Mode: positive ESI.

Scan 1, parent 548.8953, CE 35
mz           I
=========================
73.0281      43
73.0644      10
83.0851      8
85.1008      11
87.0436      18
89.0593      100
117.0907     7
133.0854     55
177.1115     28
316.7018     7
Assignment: No annotation. Retention time: 2.0 min.

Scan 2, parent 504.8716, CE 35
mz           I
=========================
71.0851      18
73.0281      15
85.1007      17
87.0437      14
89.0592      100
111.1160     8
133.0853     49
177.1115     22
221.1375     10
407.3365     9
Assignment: Unassigned. The spectrum may be mixed. Retention time: 2.0 min.

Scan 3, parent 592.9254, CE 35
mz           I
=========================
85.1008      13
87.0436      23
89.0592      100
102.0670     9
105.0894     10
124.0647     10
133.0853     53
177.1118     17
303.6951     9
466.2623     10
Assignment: Unassigned. The spectrum may be mixed. Retention time: 2.0 min.

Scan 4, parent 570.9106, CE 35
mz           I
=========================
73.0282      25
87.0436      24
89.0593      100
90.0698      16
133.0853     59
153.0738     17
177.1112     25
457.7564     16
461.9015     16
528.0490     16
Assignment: No annotation. Retention time: 2.0 min.

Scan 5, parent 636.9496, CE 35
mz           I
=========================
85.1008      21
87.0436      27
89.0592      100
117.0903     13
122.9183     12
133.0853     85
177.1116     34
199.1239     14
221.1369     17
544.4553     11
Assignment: Not annotated. The spectrum may be mixed. Retention time: 2.0 min.

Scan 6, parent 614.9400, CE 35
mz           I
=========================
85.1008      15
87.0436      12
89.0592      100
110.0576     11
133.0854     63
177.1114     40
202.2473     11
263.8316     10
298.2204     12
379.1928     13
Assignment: No annotation. Retention time: 2.1 min.

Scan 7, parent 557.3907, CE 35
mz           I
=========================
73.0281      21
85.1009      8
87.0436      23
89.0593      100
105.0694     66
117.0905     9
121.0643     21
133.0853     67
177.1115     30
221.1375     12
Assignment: Ranked ion formulas (unconfirmed): C28H53N4O7+, score 0.08. The spectrum may be mixed. Retention time: 2.1 min.

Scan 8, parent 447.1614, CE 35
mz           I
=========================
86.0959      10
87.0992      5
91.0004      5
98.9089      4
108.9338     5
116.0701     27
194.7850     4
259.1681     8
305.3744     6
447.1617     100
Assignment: No annotation. Retention time: 2.1 min.

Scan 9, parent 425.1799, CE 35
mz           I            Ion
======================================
69.0695      100          C5H9+
87.0800      82           C5H11O+
105.0905     60           C5H13O2+
119.9780     9
129.0905     32           C7H13O2+
162.1205     8
175.0019     42
193.0123     14           C9H5O5+
220.1233     8
261.0747     73           C14H13O5+
Assignment: Tentative composition C21H29O9+. This ion alone may not settle the call. (p = 0.74). Retention time: 2.1 min.

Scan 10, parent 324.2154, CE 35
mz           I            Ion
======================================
95.0852      38           C7H11+
98.0590      39           C5H8NO+
199.0976     31
324.2140     100          precursor
Assignment: Composition C18H30NO4+; not identified further. This scan alone may not settle the call. (p = 0.96). Retention time: 2.2 min.

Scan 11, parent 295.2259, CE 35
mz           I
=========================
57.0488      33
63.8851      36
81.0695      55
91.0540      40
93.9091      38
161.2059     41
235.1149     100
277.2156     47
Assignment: Tentative composition C18H31O3+. The spectrum may be mixed. Retention time: 2.2 min.

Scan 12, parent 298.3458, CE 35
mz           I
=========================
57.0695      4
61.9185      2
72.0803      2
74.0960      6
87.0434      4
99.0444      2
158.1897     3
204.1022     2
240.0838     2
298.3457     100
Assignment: Composition C20H44N+; not identified further. Retention time: 2.2 min.

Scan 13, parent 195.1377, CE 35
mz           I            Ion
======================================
55.0539      25           C4H7+
67.0538      29           C5H7+
81.0695      38           C6H9+
85.0644      31           C5H9O+
89.0592      100
93.0695      26           C7H9+
107.0848     16           C8H11+ (loss of C4H8O2)
133.0852     13
149.1066     37
177.1009     20
Assignment: Ion C12H19O2+, likely [M+H]+ of C12H18O2; structure open. (p = 0.86) The spectrum may be mixed. Retention time: 2.2 min.

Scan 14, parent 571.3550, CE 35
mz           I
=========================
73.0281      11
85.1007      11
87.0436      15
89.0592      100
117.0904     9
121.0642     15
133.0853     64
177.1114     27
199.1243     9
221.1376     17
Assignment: Ranked ion formulas (unconfirmed): C27H52N2NaO9+, score 0.11. The spectrum may be mixed. Retention time: 2.2 min.

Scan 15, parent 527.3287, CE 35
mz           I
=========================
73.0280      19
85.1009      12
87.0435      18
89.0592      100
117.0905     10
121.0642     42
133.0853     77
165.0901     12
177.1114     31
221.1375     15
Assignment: No confident match or formula. The spectrum may be mixed. Retention time: 2.2 min.

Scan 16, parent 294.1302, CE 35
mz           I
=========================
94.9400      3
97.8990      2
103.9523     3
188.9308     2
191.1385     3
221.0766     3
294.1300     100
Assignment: Tentative composition C13H21NNaO5+. This scan alone may not settle the call. Retention time: 2.2 min.

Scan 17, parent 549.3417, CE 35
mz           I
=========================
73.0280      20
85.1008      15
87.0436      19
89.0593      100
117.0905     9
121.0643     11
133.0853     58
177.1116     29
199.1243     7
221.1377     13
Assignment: Ranked ion formulas (unconfirmed): C31H49O8+, score 0.19. The spectrum may be mixed. Retention time: 2.3 min.

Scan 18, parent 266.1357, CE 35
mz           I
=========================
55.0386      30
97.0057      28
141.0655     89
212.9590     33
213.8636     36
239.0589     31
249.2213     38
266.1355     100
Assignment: Composition C12H21NNaO4+; not identified further. This ion alone may not settle the call. The spectrum may be mixed. Retention time: 2.3 min.

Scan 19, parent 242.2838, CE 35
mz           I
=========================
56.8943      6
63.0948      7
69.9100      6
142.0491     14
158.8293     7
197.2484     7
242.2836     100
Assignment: Composition C16H36N+; not identified further. This scan alone may not settle the call. Retention time: 2.3 min.

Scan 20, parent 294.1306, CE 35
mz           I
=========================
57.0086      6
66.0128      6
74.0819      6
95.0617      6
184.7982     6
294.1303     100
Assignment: Tentative composition C13H21NNaO5+. This scan alone may not settle the call. Retention time: 2.3 min.

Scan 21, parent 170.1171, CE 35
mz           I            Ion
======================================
55.0540      61           C4H7+
93.0568      100          C6H7N+•
123.1296     35
Assignment: Ion C9H16NO2+, likely [M+H]+ of C9H15NO2; structure open. (p = 0.88). Retention time: 2.3 min.

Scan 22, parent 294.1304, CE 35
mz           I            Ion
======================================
115.0608     1
161.8998     1
200.0759     1
223.0927     5            C10H16NaO4+ (loss of C3H5NO)
294.1299     100          precursor
Assignment: Tentative composition C13H21NNaO5+. This scan alone may not settle the call. (p = 0.70). Retention time: 2.4 min.

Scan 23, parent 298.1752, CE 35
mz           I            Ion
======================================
59.0601      100          C2H7N2+
59.9083      5
70.0647      6            C4H8N+
87.0435      13           C4H7O2+
112.0195     5
195.1124     8            C10H15N2O2+
258.0300     5
281.1254     5
285.7514     5
Assignment: Tentative composition C14H24N3O4+. (p = 0.64). Retention time: 2.4 min.

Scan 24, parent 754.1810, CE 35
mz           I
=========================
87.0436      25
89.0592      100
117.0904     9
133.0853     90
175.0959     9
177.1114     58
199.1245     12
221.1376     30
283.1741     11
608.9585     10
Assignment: Ranked ion formulas (unconfirmed): C32H36NO20+, score 0.46. The spectrum may be mixed. Retention time: 2.4 min.

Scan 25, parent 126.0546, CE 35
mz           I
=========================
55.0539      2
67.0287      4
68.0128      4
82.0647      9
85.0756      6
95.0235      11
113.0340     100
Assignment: Tentative composition C6H8NO2+. Possibly formed in the source. Some main peaks are unassigned, so the spectrum may be mixed. Retention time: 2.4 min.

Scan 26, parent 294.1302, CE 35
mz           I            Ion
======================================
93.8950      1
103.8617     1
198.9412     1
223.0931     4            C10H16NaO4+ (loss of C3H5NO)
294.1300     100          precursor
Assignment: Tentative composition C13H21NNaO5+. (p = 0.54). Retention time: 2.4 min.

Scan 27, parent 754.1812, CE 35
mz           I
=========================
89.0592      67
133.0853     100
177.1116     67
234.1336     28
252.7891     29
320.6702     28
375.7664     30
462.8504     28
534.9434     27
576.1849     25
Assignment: Not annotated. The spectrum may be mixed. Retention time: 2.5 min.

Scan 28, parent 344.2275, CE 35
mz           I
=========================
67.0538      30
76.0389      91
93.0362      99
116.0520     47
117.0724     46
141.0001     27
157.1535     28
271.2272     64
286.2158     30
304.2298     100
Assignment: Composition C14H34NO8+; not identified further. This scan alone may not settle the call. Some main peaks are unassigned, so the spectrum may be mixed. Retention time: 2.5 min.

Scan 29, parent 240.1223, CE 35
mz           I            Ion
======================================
89.0591      2
112.0388     6            C5H6NO2+
140.0337     4            C6H6NO3+
141.0416     3
142.0493     100          C6H8NO3+ (loss of C6H10O)
240.1222     14           precursor
Assignment: [M+H]+ of C12H17NO4; best candidate, uncertain: Dihydroisoflavipucine, Cc1cc2c(c(=O)[nH]1)OC(C(O)CC(C)C)O2. Likely class: Pyridines and derivatives. (p = 0.63). Retention time: 2.5 min.
Possible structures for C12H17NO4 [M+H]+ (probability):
Dihydroisoflavipucine, Cc1cc2c(c(=O)[nH]1)OC(C(O)CC(C)C)O2 63%
something else 37%

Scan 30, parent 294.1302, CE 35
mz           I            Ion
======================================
68.0131      1            C3H2NO+
80.9073      1
223.0933     5            C10H16NaO4+ (loss of C3H5NO)
241.7307     1
263.8906     1
294.1301     100          precursor
Assignment: Tentative composition C13H21NNaO5+. This scan alone may not settle the call. (p = 0.70). Retention time: 2.5 min.

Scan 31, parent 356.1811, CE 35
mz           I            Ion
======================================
70.0648      100          C4H8N+
72.0804      32           C4H10N+
74.1071      10
86.0960      10           C5H12N+
116.0700     46           C5H10NO2+
129.1017     44           C6H13N2O+
173.0913     15           C7H13N2O3+
187.1068     16           C8H15N2O3+
190.0653     10
267.1314     11
Assignment: Tentative composition C16H26N3O6+. (p = 0.68). Retention time: 2.5 min.

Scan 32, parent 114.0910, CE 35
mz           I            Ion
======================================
55.0540      15           C4H7+ (loss of C2H5NO)
69.0696      28           C5H9+ (loss of CH3NO)
86.0596      33           C4H8NO+ (loss of C2H4)
96.0805      16           C6H10N+ (loss of H2O)
114.0909     100          precursor
Assignment: Ion C6H12NO+, likely [M+H]+ of C6H11NO; structure open. (p = 0.80). Retention time: 2.5 min.
Possible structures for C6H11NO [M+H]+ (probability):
Caprolactam, OC1=NCCCCC1 26%
3-propyl-2,5-dihydro-1,2-oxazole, CCCC1=CCON1 3%
something else 71%

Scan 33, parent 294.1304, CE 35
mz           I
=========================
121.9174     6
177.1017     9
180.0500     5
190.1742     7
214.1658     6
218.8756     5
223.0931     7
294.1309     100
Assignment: Tentative composition C13H21NNaO5+. This scan alone may not settle the call. Retention time: 2.6 min.

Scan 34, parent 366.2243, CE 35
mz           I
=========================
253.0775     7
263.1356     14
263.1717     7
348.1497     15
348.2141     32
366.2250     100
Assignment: Composition C18H33NNaO5+; not identified further. This ion alone may not settle the call. Retention time: 2.6 min.

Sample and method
Species: Homo sapiens
MS platform: Obitrap ID-X Tribrid
This injection: method: HILIC, positive ESI, metabolomics; clinical group: deceased body donor; decomposition stage: Skeletonised; time: 834 days post-mortem; material: tibial bone
Title: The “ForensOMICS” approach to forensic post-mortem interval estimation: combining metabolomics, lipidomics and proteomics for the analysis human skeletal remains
